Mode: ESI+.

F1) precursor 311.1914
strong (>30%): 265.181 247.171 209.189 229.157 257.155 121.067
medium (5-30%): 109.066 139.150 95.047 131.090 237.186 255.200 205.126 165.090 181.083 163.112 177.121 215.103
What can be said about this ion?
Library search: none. Formula: undetermined. Eluted at 8.7 min.

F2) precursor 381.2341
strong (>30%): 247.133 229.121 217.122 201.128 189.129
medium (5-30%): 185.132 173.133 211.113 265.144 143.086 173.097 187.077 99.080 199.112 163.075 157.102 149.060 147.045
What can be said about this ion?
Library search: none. Formula: undetermined. Fragments with one fitting formula: 173.133 C13H17+, 157.102 C12H13+, 143.086 C11H11+. Eluted at 9.5 min.

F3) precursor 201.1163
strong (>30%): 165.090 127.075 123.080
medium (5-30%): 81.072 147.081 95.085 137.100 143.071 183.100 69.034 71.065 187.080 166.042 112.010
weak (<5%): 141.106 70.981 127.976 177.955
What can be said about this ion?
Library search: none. Formula: undetermined. Mass differences fit CH2O2 + H2O to 137.100. Fragments with one fitting formula: 95.085 C7H11+. Eluted at 8.5 min.

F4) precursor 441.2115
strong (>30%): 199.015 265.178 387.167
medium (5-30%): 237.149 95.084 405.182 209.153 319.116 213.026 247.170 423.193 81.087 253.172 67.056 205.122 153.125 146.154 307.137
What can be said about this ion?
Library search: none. Formula: undetermined. Mass differences fit C6H8O6 to 265.178. Fragments with one fitting formula: 146.154 C8H20NO+. Eluted at 9.2 min.

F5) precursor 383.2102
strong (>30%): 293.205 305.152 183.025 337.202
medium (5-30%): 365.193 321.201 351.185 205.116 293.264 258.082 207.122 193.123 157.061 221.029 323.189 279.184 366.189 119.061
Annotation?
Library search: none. Tentative formulas, best first: C19H32N2O4P+ 0.09. Mass differences fit CH2O2 to 337.202. Eluted at 9.6 min.

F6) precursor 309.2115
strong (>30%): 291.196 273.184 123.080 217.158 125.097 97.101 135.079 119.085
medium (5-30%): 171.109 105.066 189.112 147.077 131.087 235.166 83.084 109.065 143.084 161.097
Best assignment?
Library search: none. Formula: undetermined. Fragments with one fitting formula: 97.101 C7H13+. Eluted at 8.1 min.

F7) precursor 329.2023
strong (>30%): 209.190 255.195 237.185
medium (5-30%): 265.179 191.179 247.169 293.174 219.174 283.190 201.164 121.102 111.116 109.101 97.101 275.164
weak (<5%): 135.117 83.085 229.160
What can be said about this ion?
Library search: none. Formula: undetermined. Fragments with one fitting formula: 121.102 C9H13+, 111.116 C8H15+, 97.101 C7H13+. Eluted at 9.4 min.

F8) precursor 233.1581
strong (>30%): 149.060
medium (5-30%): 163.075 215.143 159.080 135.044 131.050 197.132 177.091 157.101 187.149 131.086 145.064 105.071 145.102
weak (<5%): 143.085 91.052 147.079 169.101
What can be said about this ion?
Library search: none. Formula: undetermined. Eluted at 7.9 min.

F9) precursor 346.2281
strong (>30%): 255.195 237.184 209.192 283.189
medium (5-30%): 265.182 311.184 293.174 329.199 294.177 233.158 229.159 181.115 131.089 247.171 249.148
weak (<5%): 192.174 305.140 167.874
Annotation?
[M+NH4]+ of C17H28O6; a weak lead is CCCCCCCCCCC(C(=O)O)C1(C(=O)O)CCC(=O)O1 or something close to it. Class: Carboxylic acids and derivatives. (p = 0.64). Eluted at 9.5 min.
Ranked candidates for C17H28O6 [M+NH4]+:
CCCCCCCCCCC(C(=O)O)C1(C(=O)O)CCC(=O)O1: 0.64
2-hexyl-4,12-dioxo-1,3-dioxacyclododecane-2-carboxylic acid, CCCCCCC1(C(=O)O)OC(=O)CCCCCCCC(=O)O1: 0.04
none of these: 0.32
Peak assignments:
192.174 C13H22N+
209.192 C14H25O+
229.159 C16H21O+
237.184 C15H25O2+
247.171 C16H23O2+
249.148 C15H21O3+
255.195 C15H27O3+
265.182 C16H25O3+
283.189 C16H27O4+
293.174 C17H25O4+
311.184 C17H27O5+
329.199 C17H29O6+

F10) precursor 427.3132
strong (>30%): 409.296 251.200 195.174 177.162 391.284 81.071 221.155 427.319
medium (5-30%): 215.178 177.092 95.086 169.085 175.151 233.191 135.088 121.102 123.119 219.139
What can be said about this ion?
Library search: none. Formula: undetermined. Fragments with one fitting formula: 121.102 C9H13+, 95.086 C7H11+, 81.071 C6H9+. Eluted at 9.5 min.

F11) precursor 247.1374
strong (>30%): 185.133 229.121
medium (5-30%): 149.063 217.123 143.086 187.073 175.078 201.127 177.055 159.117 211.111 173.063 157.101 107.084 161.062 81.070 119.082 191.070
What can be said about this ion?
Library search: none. Formula: undetermined. Eluted at 9.5 min.

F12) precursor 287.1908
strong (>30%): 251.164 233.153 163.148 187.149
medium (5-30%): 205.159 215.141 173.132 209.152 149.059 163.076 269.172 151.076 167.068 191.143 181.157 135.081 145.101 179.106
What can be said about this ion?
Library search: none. Formula: undetermined. Fragments with one fitting formula: 163.148 C12H19+. Eluted at 8.4 min.

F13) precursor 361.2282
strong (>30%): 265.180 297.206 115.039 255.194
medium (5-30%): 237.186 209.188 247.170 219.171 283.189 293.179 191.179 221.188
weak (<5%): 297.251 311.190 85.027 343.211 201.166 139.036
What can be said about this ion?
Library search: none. Tentative formulas, best first: C16H33N4O3S+ 0.14. Eluted at 9.7 min.

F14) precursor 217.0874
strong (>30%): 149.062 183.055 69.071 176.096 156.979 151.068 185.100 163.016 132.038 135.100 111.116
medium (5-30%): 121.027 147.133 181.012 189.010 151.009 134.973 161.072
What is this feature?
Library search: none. Formula: undetermined. Fragments with one fitting formula: 111.116 C8H15+, 69.071 C5H9+. Eluted at 9.2 min.

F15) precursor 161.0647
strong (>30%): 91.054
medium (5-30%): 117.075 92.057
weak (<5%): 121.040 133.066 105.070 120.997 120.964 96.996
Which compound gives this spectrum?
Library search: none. Tentative formulas, best first: C7H13O2S+ 0.27. Eluted at 9.7 min.

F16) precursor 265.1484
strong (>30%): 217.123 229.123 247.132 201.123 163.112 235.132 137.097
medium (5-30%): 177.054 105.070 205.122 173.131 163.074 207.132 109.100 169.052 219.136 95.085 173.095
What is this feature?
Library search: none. Formula: undetermined. Fragments with one fitting formula: 105.070 C8H9+. Eluted at 9.5 min.

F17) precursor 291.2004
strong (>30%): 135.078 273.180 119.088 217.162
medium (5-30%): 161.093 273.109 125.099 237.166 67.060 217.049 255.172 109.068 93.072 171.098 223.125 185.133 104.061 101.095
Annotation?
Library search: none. Formula: undetermined. Eluted at 8.1 min.

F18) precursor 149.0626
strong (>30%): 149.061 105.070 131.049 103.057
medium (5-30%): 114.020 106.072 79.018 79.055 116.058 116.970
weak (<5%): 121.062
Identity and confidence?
Likely formula C9H8O2 ([M+H]+, ion C9H9O2+). (p = 0.80). Eluted at 7.9 min.
Peak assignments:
79.018 C5H3O+
79.055 C6H7+
105.070 C8H9+
131.049 C9H7O+
149.061 C9H9O2+ (precursor)

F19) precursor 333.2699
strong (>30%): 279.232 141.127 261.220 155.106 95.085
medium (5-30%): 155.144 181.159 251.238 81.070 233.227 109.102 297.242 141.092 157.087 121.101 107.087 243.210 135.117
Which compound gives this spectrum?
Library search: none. Formula: undetermined. Fragments with one fitting formula: 109.102 C8H13+, 107.087 C8H11+, 81.070 C6H9+. Eluted at 8.8 min.

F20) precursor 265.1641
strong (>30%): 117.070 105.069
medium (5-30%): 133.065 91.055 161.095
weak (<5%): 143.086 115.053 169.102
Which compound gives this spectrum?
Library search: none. Tentative formulas, best first: C16H25OS+ 0.49; C12H25O6+ 0.23. Fragments with one fitting formula: 91.055 C7H7+. Eluted at 9.7 min.

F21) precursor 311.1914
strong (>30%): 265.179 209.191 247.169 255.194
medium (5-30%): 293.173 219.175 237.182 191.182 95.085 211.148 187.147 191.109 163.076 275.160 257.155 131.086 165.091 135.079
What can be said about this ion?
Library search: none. Formula: undetermined. Fragments with one fitting formula: 131.086 C10H11+. Eluted at 9.4 min.

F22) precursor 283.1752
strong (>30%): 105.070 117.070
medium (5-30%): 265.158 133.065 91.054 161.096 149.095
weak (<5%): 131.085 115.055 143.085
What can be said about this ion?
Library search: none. Tentative formulas, best first: C12H27O7+ 0.28; C16H27O2S+ 0.13. Eluted at 9.7 min.

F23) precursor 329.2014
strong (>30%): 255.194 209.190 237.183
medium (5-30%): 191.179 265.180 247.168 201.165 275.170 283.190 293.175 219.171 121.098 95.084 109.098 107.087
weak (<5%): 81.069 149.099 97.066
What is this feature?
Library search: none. Formula: undetermined. Mass differences fit 3 H2O to 275.170. Fragments with one fitting formula: 107.087 C8H11+. Eluted at 8.7 min.

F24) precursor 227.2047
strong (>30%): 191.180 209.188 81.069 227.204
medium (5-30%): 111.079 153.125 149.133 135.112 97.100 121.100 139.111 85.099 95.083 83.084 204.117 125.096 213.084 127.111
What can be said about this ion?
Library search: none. Formula: undetermined. Eluted at 8.8 min.

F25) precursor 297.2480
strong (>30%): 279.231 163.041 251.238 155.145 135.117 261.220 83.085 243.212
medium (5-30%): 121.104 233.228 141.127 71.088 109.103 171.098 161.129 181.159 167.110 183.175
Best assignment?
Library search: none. Formula: undetermined. Fragments with one fitting formula: 83.085 C6H11+. Eluted at 8.8 min.

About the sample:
Acquired on: Maxis II HD Bruker q-TOF
Method: filtering window 0.5 Da
Material: NIH natural products library plate 15
Study: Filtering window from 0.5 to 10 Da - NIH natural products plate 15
Tags: Spectral libraries, Filtering windows, NIH
